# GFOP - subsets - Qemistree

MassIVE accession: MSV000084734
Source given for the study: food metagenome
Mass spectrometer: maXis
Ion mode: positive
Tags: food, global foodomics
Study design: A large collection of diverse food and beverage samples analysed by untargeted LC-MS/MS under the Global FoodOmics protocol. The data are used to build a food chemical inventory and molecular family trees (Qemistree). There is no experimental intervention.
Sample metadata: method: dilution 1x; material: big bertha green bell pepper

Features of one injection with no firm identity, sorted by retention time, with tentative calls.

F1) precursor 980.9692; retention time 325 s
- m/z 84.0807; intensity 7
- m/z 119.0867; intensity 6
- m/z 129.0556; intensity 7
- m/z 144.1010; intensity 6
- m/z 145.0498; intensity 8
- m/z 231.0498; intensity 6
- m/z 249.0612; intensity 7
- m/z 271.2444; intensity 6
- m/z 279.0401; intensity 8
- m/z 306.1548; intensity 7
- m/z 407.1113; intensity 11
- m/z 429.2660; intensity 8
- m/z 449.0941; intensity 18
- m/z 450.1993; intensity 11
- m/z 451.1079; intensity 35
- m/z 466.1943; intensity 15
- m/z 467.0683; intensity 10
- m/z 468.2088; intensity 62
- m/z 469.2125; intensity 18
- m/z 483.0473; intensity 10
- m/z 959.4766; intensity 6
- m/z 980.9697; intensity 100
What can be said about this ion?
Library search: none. No confident formula. Low-mass fragments fit 129.0556 C6H9O3+, 119.0867 C9H11+, 84.0807 C5H10N+.

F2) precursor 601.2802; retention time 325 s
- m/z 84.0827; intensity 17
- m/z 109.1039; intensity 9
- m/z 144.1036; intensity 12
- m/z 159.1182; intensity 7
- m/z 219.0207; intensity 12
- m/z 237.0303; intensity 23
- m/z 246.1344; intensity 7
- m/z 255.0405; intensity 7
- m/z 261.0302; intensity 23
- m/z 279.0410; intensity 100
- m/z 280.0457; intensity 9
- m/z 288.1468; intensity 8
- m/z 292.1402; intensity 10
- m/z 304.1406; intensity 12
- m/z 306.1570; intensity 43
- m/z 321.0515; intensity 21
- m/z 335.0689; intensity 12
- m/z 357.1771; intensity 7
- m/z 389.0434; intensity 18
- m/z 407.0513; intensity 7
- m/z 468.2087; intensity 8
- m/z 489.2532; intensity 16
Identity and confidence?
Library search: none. No confident formula. Low-mass fragments fit 159.1182 C12H15+.

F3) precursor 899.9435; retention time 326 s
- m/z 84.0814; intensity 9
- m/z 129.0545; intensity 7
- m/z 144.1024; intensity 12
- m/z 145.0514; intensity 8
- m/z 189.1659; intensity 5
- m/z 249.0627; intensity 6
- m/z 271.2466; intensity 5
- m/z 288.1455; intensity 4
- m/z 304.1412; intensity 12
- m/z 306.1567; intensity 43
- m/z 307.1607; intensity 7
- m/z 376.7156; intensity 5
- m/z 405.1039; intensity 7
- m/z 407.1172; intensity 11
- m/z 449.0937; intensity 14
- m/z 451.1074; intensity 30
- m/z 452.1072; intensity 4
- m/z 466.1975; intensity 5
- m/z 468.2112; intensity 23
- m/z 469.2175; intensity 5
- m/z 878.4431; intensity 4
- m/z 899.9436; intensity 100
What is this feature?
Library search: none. No confident formula. Low-mass fragments fit 84.0814 C5H10N+. Possible markers: 84.0814 (lysine or pipecolate immonium).

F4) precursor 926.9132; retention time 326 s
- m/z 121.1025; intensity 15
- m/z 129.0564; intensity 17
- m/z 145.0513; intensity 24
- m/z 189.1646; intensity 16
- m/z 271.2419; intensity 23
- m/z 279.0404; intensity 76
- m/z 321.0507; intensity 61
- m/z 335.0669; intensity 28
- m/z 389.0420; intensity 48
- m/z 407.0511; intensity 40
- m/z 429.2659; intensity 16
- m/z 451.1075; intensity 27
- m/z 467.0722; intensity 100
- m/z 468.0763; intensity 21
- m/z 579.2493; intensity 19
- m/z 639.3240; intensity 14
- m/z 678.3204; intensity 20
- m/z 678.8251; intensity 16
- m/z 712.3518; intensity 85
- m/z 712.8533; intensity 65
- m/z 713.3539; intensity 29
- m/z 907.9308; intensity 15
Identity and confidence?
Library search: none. No confident formula. Low-mass fragments fit 121.1025 C9H13+.

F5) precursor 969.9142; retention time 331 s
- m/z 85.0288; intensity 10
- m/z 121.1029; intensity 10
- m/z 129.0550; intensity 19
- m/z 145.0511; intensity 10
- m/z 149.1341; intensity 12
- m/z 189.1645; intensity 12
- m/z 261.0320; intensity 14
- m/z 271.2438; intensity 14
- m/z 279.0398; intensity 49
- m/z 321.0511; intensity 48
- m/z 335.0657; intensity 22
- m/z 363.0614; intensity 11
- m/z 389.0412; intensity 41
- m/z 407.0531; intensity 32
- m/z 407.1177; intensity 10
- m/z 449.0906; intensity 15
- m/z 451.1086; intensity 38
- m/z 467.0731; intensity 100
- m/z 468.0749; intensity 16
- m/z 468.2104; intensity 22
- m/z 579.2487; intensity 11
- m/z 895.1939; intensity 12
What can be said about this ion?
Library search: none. No confident formula. Low-mass fragments fit 85.0288 C4H5O2+.

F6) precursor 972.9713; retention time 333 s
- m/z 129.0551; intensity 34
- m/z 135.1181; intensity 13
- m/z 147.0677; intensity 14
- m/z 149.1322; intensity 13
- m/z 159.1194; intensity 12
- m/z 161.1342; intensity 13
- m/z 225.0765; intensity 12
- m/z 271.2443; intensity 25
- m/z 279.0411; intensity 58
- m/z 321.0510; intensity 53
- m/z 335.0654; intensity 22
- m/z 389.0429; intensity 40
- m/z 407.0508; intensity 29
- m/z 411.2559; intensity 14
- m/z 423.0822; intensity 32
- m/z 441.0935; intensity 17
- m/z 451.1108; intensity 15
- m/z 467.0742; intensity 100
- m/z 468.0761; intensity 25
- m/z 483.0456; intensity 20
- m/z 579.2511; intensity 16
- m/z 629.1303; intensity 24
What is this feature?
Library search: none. No confident formula. Low-mass fragments fit 149.1322 C11H17+, 135.1181 C10H15+.

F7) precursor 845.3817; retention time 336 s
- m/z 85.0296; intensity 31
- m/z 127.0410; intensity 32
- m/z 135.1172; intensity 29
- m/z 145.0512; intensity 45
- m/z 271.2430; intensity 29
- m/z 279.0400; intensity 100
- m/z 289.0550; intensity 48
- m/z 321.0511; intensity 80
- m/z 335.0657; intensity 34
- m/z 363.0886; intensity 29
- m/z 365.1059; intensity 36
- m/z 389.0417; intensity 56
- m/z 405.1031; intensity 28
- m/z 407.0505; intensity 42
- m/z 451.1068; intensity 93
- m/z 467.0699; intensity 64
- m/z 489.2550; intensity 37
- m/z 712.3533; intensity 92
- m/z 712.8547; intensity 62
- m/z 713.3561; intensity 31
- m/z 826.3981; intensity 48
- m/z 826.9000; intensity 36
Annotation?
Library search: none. No confident formula. Low-mass fragments fit 135.1172 C10H15+, 85.0296 C4H5O2+.

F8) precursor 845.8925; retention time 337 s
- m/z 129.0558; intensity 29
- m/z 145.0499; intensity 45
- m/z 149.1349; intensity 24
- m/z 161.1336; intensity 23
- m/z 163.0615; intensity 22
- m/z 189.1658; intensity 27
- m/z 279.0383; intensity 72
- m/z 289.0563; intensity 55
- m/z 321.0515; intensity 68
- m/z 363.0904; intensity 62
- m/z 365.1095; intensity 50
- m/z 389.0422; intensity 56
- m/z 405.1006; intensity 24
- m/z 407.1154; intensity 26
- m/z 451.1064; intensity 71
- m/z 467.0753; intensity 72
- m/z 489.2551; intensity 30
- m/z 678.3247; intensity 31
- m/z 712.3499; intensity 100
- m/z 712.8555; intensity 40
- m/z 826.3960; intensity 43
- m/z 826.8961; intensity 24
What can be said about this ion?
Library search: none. No confident formula. Low-mass fragments fit 161.1336 C12H17+, 129.0558 C6H9O3+.

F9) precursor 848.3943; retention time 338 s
- m/z 85.0297; intensity 7; annotation C4H5O2+
- m/z 97.0302; intensity 7
- m/z 121.1015; intensity 10; annotation C9H13+
- m/z 145.0507; intensity 21; annotation C6H9O4+
- m/z 279.0419; intensity 18
- m/z 287.0385; intensity 19
- m/z 289.0545; intensity 18; annotation C11H13O9+
- m/z 321.0524; intensity 11
- m/z 363.0913; intensity 24; annotation C14H19O11+
- m/z 365.1080; intensity 32; annotation C14H21O11+
- m/z 405.1006; intensity 15
- m/z 449.0911; intensity 14
- m/z 451.1097; intensity 18; annotation C17H23O14+
- m/z 467.0756; intensity 9
- m/z 489.2594; intensity 7; annotation C23H39NO10+•
- m/z 635.3068; intensity 7; annotation C33H47O12+
- m/z 712.3447; intensity 15; annotation C31H54NO17+
- m/z 712.8498; intensity 12
- m/z 713.3510; intensity 9; annotation C31H55NO17+•
- m/z 716.3673; intensity 7
- m/z 826.3985; intensity 16
- m/z 848.3922; intensity 100; annotation precursor
What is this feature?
Ion formula probably C39H62NO19+. Confidence 0.51.

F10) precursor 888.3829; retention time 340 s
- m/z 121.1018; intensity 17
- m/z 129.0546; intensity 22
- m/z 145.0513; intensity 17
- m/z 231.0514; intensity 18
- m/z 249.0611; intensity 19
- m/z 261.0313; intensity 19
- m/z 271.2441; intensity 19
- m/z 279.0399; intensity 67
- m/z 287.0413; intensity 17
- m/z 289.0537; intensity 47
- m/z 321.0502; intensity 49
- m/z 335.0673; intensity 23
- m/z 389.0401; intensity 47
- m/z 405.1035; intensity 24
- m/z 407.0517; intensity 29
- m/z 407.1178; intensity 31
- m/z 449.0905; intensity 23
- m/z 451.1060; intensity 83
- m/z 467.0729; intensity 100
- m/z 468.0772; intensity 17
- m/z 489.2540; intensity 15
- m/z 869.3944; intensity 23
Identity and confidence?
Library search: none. No confident formula. Low-mass fragments fit 121.1018 C9H13+.

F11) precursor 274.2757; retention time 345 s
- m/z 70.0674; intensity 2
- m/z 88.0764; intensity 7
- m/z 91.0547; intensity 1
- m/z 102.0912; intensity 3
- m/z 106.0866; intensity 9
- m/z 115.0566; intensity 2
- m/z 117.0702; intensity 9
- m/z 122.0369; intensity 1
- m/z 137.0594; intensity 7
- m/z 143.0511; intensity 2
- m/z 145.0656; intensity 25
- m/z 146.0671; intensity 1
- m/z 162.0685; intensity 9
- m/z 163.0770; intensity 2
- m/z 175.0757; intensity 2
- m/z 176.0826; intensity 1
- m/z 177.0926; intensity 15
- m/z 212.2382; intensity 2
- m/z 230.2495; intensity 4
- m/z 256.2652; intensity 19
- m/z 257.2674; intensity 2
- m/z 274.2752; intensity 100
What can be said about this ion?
The ion is C16H36NO2+.

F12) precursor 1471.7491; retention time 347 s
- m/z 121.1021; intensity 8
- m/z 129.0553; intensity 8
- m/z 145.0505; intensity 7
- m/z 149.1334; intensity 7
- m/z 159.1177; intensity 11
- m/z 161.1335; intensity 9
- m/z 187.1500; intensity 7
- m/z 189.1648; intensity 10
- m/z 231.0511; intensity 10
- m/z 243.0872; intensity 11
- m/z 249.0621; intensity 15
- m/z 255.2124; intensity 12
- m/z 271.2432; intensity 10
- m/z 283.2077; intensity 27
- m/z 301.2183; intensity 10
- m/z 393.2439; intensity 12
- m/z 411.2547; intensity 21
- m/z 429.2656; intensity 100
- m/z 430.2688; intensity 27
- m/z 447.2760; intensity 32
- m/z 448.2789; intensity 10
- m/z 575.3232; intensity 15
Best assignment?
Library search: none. No confident formula. Low-mass fragments fit 161.1335 C12H17+, 159.1177 C12H15+, 149.1334 C11H17+, 121.1021 C9H13+.

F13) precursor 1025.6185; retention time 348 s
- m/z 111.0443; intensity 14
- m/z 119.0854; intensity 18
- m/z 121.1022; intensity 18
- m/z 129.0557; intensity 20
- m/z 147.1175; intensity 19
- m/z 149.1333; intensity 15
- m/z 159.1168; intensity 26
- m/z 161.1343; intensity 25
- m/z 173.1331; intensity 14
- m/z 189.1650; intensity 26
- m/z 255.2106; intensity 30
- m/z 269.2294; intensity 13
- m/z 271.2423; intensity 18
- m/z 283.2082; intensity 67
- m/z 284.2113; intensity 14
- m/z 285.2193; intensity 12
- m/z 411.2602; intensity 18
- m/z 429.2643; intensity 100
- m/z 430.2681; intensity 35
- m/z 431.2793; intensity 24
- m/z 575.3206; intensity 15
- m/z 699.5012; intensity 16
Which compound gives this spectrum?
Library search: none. No confident formula. Low-mass fragments fit 173.1331 C13H17+, 159.1168 C12H15+, 149.1333 C11H17+, 147.1175 C11H15+, 129.0557 C6H9O3+, 121.1022 C9H13+, 119.0854 C9H11+.

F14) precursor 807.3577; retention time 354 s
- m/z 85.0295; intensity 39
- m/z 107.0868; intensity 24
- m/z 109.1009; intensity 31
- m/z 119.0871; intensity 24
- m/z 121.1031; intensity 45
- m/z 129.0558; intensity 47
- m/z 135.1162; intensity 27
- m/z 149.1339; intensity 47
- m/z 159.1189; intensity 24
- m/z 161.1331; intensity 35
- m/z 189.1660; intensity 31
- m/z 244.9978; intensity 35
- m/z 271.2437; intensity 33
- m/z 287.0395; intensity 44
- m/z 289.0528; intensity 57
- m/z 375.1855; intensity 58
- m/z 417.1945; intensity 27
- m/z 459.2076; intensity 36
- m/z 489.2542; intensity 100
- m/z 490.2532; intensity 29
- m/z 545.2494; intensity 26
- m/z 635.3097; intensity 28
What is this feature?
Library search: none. No confident formula. Low-mass fragments fit 161.1331 C12H17+, 149.1339 C11H17+, 129.0558 C6H9O3+, 109.1009 C8H13+, 107.0868 C8H11+, 85.0295 C4H5O2+.

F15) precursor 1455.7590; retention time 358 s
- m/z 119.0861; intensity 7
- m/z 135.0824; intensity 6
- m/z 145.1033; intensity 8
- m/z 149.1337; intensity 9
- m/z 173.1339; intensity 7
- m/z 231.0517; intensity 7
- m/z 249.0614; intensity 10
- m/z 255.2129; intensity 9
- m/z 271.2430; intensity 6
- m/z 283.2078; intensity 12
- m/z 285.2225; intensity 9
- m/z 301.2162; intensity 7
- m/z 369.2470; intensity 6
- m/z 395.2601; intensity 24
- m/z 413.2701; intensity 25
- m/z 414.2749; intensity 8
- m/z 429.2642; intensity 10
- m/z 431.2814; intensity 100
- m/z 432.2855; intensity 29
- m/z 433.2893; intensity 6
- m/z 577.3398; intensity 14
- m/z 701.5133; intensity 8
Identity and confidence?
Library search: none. No confident formula. Low-mass fragments fit 173.1339 C13H17+, 149.1337 C11H17+, 119.0861 C9H11+.

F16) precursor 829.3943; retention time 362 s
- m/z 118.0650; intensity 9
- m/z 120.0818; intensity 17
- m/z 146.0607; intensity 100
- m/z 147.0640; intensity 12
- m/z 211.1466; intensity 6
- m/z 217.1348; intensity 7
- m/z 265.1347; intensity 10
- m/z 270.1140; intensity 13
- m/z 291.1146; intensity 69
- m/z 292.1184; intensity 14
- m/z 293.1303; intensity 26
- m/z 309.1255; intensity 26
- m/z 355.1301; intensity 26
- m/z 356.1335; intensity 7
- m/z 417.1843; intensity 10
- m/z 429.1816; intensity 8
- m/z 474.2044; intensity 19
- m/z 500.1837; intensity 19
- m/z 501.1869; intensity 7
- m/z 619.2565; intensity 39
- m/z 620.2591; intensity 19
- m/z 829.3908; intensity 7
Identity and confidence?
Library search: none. No confident formula. Low-mass fragments fit 120.0818 C8H10N+, 118.0650 C8H8N+. Possible markers: 120.0818 (phenylalanine immonium).

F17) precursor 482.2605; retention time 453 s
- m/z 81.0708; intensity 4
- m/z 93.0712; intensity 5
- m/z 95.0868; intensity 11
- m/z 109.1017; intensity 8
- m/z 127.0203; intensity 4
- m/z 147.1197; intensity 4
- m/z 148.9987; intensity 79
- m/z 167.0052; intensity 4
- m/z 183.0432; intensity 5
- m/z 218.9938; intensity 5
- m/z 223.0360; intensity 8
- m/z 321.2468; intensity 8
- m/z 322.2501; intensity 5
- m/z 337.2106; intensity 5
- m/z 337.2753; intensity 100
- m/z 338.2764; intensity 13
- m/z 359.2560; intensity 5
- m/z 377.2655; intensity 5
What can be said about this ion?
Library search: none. No confident formula. Low-mass fragments fit 109.1017 C8H13+, 95.0868 C7H11+, 93.0712 C7H9+.

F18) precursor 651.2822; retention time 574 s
- m/z 337.1069; intensity 45; annotation C20H17O5+
- m/z 338.1117; intensity 10
- m/z 563.2690; intensity 13; annotation C34H35N4O4+ (C3H4O3 lost)
- m/z 573.2413; intensity 4; annotation C36H33N2O5+ (CH6N2O2 lost)
- m/z 581.2851; intensity 4
- m/z 591.2604; intensity 33; annotation C35H35N4O5+ (C2H4O2 lost)
- m/z 592.2645; intensity 16
- m/z 593.2712; intensity 3
- m/z 607.2828; intensity 3
- m/z 609.2750; intensity 7; annotation C35H37N4O6+ (C2H2O lost)
- m/z 610.2698; intensity 6; annotation C36H38N2O7+•
- m/z 623.2897; intensity 17; annotation C36H39N4O6+ (CO lost)
- m/z 624.2878; intensity 4
- m/z 633.2707; intensity 7; annotation C37H37N4O6+ (H2O lost)
- m/z 634.2778; intensity 4
- m/z 651.2838; intensity 100; annotation precursor
What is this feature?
Ion formula probably C37H39N4O7+. Confidence 0.61.

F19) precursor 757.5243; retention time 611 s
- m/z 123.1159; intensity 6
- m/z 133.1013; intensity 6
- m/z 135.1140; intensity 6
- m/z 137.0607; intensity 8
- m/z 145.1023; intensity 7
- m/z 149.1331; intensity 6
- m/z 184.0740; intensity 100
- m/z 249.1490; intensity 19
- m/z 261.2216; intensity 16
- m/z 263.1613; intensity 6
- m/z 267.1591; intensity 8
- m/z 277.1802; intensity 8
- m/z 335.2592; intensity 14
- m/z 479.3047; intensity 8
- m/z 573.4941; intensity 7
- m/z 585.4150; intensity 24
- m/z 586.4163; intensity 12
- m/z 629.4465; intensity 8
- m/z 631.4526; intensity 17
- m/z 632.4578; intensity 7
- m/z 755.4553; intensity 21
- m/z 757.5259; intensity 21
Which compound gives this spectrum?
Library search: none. No confident formula. Low-mass fragments fit 149.1331 C11H17+, 145.1023 C11H13+, 133.1013 C10H13+.
